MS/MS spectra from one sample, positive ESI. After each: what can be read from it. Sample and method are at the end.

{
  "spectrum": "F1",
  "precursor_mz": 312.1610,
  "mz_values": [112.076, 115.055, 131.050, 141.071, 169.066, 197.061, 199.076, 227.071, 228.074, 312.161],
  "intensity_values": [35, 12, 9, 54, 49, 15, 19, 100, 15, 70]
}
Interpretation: [M+H]+ of C19H21NO3, probably Piperettine, O=C(C=CC=CC=Cc1ccc2c(c1)OCO2)N1CCCCC1. Likely class: Benzodioxoles. Estimated probability 0.71. It comes off at 4.1 min.
Candidates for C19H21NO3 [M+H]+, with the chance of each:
- 0.71 Piperettine, O=C(C=CC=CC=Cc1ccc2c(c1)OCO2)N1CCCCC1
- 0.29 none of these
Annotated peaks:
- 312.161 C19H22NO3+ (precursor)
- 227.071 C14H11O3+ from *C(=O)C=CC=CC=Cc1ccc2c(c1)OCO2
- 199.076 C13H11O2+ from *C=CC=CC=Cc1ccc2c(c1)OCO2
- 197.061 C13H9O2+
- 169.066 C12H9O+
- 141.071 C11H9+
- 131.050 C9H7O+
- 115.055 C9H7+
- 112.076 C6H10NO+ from *C(=O)N1CCCCC1

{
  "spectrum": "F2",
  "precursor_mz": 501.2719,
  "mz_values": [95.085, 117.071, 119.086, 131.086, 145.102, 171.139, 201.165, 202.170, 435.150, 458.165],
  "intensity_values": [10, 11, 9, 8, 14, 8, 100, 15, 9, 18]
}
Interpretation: Ion C25H41O10+, likely [M+H]+ of C25H40O10; structure open. Estimated probability 0.79. It comes off at 3.9 min.
Annotated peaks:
- 201.165 C15H21+
- 171.139 C10H19O2+
- 145.102 C11H13+
- 131.086 C10H11+
- 119.086 C9H11+
- 117.071 C9H9+
- 95.085 C7H11+

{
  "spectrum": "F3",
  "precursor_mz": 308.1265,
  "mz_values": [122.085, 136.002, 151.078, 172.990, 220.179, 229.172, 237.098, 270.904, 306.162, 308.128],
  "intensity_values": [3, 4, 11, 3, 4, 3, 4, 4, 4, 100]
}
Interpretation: The ion is C17H19NNaO3+. Another ion of the same compound would help confirm this. It comes off at 3.7 min.

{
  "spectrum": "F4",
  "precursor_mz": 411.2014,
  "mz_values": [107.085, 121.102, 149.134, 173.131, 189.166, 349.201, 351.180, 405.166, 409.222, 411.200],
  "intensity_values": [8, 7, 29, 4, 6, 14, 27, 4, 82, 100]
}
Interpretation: Ion C19H32NaO8+, likely [M+Na]+ of C19H32O8; structure open. It comes off at 3.6 min.

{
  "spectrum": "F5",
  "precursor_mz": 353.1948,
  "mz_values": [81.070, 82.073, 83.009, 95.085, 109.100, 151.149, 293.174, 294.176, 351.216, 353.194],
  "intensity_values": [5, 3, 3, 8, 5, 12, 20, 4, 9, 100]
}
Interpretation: Best ion formula, uncertain: C17H30NaO6+. This scan alone may not settle the call. Estimated probability 0.79. It comes off at 4.2 min.
Annotated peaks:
- 353.194 C17H30NaO6+ (precursor)
- 293.174 C15H26NaO4+ loss of C2H4O2
- 151.149 C11H19+
- 95.085 C7H11+
- 83.009 C2H4NaO2+
- 81.070 C6H9+

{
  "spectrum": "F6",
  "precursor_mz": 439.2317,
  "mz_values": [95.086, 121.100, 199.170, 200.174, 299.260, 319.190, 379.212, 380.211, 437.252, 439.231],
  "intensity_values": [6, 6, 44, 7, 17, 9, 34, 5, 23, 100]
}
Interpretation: Ion C21H36NaO8+, likely [M+Na]+ of C21H36O8; structure open. Likely class: Carboxylic acids and derivatives. Estimated probability 0.89. It comes off at 4.0 min.
Candidates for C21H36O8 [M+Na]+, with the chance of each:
- 0.16 [(2S,3S,4R)-2,3,4-triacetyloxytridecyl] acetate, CCCCCCCCCC(OC(C)=O)C(OC(C)=O)C(COC(C)=O)OC(C)=O
- 0.09 [7-acetyloxy-4,4-bis(3-acetyloxypropyl)heptyl] acetate, CC(=O)OCCCC(CCCOC(C)=O)(CCCOC(C)=O)CCCOC(C)=O
- 0.75 none of these
Annotated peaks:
- 439.231 C21H36NaO8+ (precursor)
- 299.260 C18H35O3+
- 199.170 C12H23O2+
- 95.086 C7H11+

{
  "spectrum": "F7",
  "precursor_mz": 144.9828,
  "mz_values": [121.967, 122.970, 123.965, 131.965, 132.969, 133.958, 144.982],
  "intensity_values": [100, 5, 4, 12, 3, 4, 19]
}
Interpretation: Likely inorganic or metal-containing ion. Estimated probability 0.80. It comes off at 3.8 min.

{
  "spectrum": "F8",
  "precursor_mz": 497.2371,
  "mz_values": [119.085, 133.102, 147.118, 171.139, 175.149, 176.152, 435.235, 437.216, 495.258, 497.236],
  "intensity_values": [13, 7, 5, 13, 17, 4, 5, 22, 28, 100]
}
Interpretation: Best ion formula, uncertain: C23H38NaO10+. Estimated probability 0.68. It comes off at 3.7 min.
Annotated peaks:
- 497.236 C23H38NaO10+ (precursor)
- 437.216 C21H34NaO8+ loss of C2H4O2
- 435.235 C22H36NaO7+ loss of CH2O3
- 175.149 C13H19+
- 171.139 C10H19O2+
- 147.118 C11H15+
- 133.102 C10H13+
- 119.085 C9H11+

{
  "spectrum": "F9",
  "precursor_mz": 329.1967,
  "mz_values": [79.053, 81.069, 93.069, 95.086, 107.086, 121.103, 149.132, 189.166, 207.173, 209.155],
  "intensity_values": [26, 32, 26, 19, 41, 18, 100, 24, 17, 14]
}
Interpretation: Ion C17H29O6+, likely [M+H]+ of C17H28O6; structure open. Likely class: Carboxylic acids and derivatives. This scan alone may not settle the call. Estimated probability 0.84. It comes off at 3.6 min.
Annotated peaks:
- 209.155 C13H21O2+
- 149.132 C11H17+
- 107.086 C8H11+
- 95.086 C7H11+
- 93.069 C7H9+
- 81.069 C6H9+

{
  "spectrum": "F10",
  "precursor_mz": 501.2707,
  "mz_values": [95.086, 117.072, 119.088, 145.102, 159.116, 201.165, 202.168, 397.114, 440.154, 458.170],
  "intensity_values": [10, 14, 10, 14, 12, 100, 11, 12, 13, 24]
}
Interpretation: Best ion formula, uncertain: C25H41O10+. This scan alone may not settle the call. Estimated probability 0.77. It comes off at 3.9 min.
Annotated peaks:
- 201.165 C15H21+
- 159.116 C12H15+
- 145.102 C11H13+
- 95.086 C7H11+

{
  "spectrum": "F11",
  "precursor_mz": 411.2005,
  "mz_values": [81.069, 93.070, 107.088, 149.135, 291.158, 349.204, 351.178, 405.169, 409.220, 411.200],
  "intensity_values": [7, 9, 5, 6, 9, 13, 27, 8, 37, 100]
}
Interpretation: Ion C19H32NaO8+, likely [M+Na]+ of C19H32O8; structure open. It comes off at 3.6 min.

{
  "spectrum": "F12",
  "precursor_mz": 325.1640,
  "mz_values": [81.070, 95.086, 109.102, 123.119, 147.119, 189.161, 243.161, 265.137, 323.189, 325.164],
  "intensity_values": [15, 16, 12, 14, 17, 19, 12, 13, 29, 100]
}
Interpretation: Best ion formula, uncertain: C15H26NaO6+. This scan alone may not settle the call. It comes off at 3.6 min.

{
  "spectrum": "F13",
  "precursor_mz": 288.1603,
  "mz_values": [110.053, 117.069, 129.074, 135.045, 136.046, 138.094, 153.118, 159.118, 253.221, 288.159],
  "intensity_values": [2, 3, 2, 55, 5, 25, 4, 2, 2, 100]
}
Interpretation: The ion is C17H22NO3+. This scan alone may not settle the call. Estimated probability 0.97. It comes off at 3.6 min.
Annotated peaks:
- 288.159 C17H22NO3+ (precursor)
- 135.045 C8H7O2+
- 117.069 C9H9+

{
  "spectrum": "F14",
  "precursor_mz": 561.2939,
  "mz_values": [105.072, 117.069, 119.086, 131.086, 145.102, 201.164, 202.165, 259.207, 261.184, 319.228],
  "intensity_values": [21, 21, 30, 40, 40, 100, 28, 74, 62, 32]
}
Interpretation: By mass alone: 145.102 C11H13+, 131.086 C10H11+, 119.086 C9H11+. No confident formula. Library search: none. It comes off at 3.8 min.

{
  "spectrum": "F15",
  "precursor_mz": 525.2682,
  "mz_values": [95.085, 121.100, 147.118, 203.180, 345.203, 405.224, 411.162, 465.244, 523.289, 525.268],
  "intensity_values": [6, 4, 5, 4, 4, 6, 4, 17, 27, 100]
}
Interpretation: Losses from the precursor: C6H12O6 to 345.203. By mass alone: 147.118 C11H15+. No confident formula. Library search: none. It comes off at 4.1 min.

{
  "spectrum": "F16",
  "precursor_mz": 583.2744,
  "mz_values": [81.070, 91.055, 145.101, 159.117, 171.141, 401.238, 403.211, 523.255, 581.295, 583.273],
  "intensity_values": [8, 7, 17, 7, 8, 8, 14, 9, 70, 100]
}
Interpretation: Best ion formula, uncertain: C27H44NaO12+. This scan alone may not settle the call. It comes off at 3.8 min.

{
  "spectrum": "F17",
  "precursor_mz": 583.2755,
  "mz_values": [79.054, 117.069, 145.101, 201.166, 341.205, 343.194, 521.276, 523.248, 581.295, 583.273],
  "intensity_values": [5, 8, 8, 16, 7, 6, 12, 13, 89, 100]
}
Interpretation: Best ion formula, uncertain: C27H44NaO12+. This scan alone may not settle the call. It comes off at 3.8 min.

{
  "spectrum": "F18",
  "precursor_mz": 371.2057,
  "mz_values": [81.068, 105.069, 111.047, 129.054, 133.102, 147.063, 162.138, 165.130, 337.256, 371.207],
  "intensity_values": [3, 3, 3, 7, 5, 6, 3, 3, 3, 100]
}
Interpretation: By mass alone: 133.102 C10H13+. No confident formula. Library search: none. It comes off at 3.9 min.

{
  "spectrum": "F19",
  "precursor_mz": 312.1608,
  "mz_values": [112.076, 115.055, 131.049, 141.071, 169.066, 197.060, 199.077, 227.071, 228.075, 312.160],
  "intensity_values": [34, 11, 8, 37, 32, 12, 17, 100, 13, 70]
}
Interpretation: [M+H]+ of C19H21NO3, probably Piperettine, O=C(C=CC=CC=Cc1ccc2c(c1)OCO2)N1CCCCC1. Likely class: Benzodioxoles. Estimated probability 0.71. It comes off at 4.1 min.
Candidates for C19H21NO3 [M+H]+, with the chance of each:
- 0.71 Piperettine, O=C(C=CC=CC=Cc1ccc2c(c1)OCO2)N1CCCCC1
- 0.29 none of these
Annotated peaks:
- 312.160 C19H22NO3+ (precursor)
- 227.071 C14H11O3+ from *C(=O)C=CC=CC=Cc1ccc2c(c1)OCO2
- 199.077 C13H11O2+ from *C=CC=CC=Cc1ccc2c(c1)OCO2
- 197.060 C13H9O2+
- 169.066 C12H9O+
- 141.071 C11H9+
- 131.049 C9H7O+
- 115.055 C9H7+
- 112.076 C6H10NO+ from *C(=O)N1CCCCC1

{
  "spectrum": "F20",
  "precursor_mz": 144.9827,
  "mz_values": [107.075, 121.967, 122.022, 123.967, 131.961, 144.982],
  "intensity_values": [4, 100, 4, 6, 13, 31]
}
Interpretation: Likely inorganic or metal-containing ion. Estimated probability 0.80. It comes off at 3.8 min.

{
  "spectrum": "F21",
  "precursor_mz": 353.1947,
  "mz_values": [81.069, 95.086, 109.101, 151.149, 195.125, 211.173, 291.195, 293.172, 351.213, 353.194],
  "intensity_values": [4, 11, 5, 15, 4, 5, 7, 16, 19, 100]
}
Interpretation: Ion C17H30NaO6+, likely [M+Na]+ of C17H30O6; structure open. Estimated probability 0.96. It comes off at 4.2 min.
Candidates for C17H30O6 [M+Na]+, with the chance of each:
- 0.11 (3,7-diacetyloxy-2,8-dimethylnonan-5-yl) acetate, CC(=O)OC(CC(OC(C)=O)C(C)C)CC(OC(C)=O)C(C)C
- 0.11 2,2-bis(acetyloxymethyl)nonyl acetate, CCCCCCCC(COC(C)=O)(COC(C)=O)COC(C)=O
- 0.78 none of these
Annotated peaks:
- 353.194 C17H30NaO6+ (precursor)
- 293.172 C15H26NaO4+ loss of C2H4O2
- 291.195 C16H28NaO3+ loss of CH2O3
- 151.149 C11H19+
- 109.101 C8H13+
- 95.086 C7H11+
- 81.069 C6H9+

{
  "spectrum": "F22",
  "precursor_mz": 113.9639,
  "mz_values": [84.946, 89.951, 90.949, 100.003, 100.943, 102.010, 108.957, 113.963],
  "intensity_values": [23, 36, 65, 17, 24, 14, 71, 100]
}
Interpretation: Likely iron adduct ion: FeC2H4NO+. Estimated probability 0.95. It comes off at 3.8 min.

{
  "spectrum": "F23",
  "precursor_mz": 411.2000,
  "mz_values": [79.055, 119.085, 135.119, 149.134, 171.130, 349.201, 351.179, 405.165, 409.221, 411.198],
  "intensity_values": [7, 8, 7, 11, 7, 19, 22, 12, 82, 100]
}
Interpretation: Best ion formula, uncertain: C19H32NaO8+. It comes off at 3.6 min.

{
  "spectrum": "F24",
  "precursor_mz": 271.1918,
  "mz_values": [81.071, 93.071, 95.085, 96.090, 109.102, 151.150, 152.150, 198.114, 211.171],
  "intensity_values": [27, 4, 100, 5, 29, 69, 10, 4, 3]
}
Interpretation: Ion C15H27O4+, likely [M+H]+ of C15H26O4; structure open. This scan alone may not settle the call. Estimated probability 0.84. It comes off at 4.2 min.
Annotated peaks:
- 109.102 C8H13+
- 95.085 C7H11+
- 93.071 C7H9+
- 81.071 C6H9+

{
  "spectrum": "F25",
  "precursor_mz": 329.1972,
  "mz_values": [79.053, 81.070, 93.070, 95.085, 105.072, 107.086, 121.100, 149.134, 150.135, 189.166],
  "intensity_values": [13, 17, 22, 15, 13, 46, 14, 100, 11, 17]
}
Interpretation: The ion is C17H29O6+. This scan alone may not settle the call. Some main peaks are unassigned, so the spectrum may be mixed. It comes off at 3.6 min.

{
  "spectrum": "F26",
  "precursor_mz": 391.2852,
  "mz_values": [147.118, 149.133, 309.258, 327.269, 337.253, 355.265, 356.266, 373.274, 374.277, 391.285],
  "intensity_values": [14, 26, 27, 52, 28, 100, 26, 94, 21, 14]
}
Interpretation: [M+H]+ of C24H38O4; best candidate, uncertain: 12-Ketolithocholic acid, CC(CCC(=O)O)C1CCC2C3CCC4CC(O)CCC4(C)C3CC(=O)C12C. Likely class: Steroids and steroid derivatives. Estimated probability 0.59. It comes off at 3.6 min.
Candidates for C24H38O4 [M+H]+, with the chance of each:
- 0.59 12-Ketolithocholic acid, CC(CCC(=O)O)C1CCC2C3CCC4CC(O)CCC4(C)C3CC(=O)C12C
- 0.07 CC(CCC(=O)O)C1CCC2C3CCC4CCCCC4(C)C3C(=O)C(O)C12C
- 0.04 3beta-Hydroxy-11-oxo-5beta-cholan-24-oic Acid, CC(CCC(=O)O)C1CCC2C3CCC4CC(O)CCC4(C)C3C(=O)CC12C
- 0.04 3a,7k-chenodeoxy-cholic-acid, CC(CCC(=O)O)C1CCC2C3C(=O)CC4CC(O)CCC4(C)C3CCC12C
- 0.04 7beta-Hydroxy-12-oxo-5beta-cholan-24-oic Acid, CC(CCC(=O)O)C1CCC2C3C(O)CC4CCCCC4(C)C3CC(=O)C12C
- 0.22 none of these
Annotated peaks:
- 391.285 C24H39O4+ (precursor)
- 373.274 C24H37O3+ loss of H2O
- 355.265 C24H35O2+ loss of 2 H2O
- 337.253 C24H33O+ loss of 3 H2O
- 327.269 C23H35O+ loss of CH2O2 + H2O
- 309.258 C23H33+ loss of CH6O4
- 149.133 C11H17+
- 147.118 C11H15+

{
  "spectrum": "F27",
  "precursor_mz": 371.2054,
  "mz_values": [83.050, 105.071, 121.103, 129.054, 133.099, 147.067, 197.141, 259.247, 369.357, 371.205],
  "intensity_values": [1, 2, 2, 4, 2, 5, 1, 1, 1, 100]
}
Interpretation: By mass alone: 105.071 C8H9+, 83.050 C5H7O+. No confident formula. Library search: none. It comes off at 3.9 min.

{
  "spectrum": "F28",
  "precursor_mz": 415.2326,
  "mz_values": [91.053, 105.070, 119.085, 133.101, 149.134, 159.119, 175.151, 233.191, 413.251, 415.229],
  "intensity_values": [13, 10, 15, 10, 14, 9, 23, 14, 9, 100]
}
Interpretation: By mass alone: 149.134 C11H17+, 105.070 C8H9+. No confident formula. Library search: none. It comes off at 3.9 min.

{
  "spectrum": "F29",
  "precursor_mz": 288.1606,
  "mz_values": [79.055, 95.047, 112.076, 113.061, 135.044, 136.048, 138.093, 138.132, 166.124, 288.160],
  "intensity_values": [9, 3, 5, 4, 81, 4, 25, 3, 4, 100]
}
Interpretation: [M+H]+ of C17H21NO3; best candidate, uncertain: Piperanine, O=C(C=CCCc1ccc2c(c1)OCO2)N1CCCCC1. This scan alone may not settle the call. Estimated probability 0.52. It comes off at 3.6 min.
Candidates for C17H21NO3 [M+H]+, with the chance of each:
- 0.52 Piperanine, O=C(C=CCCc1ccc2c(c1)OCO2)N1CCCCC1
- 0.48 none of these
Annotated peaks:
- 288.160 C17H22NO3+ (precursor)
- 138.093 C8H12NO+
- 135.044 C8H7O2+
- 112.076 C6H10NO+
- 79.055 C6H7+

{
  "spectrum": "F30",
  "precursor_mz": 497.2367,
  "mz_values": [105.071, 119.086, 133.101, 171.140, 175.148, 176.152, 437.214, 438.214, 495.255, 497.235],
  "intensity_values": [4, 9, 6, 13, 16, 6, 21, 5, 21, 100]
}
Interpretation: Best ion formula, uncertain: C23H38NaO10+. Estimated probability 0.68. It comes off at 3.8 min.
Annotated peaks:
- 497.235 C23H38NaO10+ (precursor)
- 437.214 C21H34NaO8+ loss of C2H4O2
- 175.148 C13H19+
- 133.101 C10H13+
- 119.086 C9H11+
- 105.071 C8H9+

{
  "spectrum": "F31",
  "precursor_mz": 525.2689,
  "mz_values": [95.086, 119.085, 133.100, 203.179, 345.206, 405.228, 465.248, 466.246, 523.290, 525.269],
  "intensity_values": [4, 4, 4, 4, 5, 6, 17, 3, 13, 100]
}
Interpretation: Losses from the precursor: C2H4O2 to 465.248, C6H12O6 to 345.206. By mass alone: 119.085 C9H11+, 95.086 C7H11+. No confident formula. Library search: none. It comes off at 4.1 min.

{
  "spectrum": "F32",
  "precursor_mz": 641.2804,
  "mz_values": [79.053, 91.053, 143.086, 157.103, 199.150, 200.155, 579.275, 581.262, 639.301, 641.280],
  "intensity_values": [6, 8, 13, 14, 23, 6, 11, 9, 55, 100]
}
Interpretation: Losses from the precursor: C2H4O2 to 581.262. By mass alone: 143.086 C11H11+. No confident formula. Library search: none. It comes off at 3.6 min.

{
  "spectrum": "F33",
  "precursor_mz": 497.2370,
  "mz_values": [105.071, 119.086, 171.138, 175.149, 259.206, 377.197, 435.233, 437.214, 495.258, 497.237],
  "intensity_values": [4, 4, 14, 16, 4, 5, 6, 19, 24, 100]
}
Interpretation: Best ion formula, uncertain: C23H38NaO10+. Estimated probability 0.68. It comes off at 3.8 min.
Annotated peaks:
- 497.237 C23H38NaO10+ (precursor)
- 437.214 C21H34NaO8+ loss of C2H4O2
- 175.149 C13H19+
- 171.138 C10H19O2+
- 119.086 C9H11+
- 105.071 C8H9+

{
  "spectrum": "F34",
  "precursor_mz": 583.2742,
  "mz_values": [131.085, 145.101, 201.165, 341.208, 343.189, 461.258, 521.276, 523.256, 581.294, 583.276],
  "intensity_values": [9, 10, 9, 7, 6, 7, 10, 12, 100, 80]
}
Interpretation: Best ion formula, uncertain: C27H44NaO12+. This scan alone may not settle the call. It comes off at 3.8 min.

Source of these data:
Organism: Homo sapiens
Acquired on: maXis
Preparation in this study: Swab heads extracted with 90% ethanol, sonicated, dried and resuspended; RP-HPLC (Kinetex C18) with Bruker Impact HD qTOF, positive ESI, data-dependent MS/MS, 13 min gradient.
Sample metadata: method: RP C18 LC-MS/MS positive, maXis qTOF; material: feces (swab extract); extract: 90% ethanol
Study: AMG 500 antibiotics 09222016
Repository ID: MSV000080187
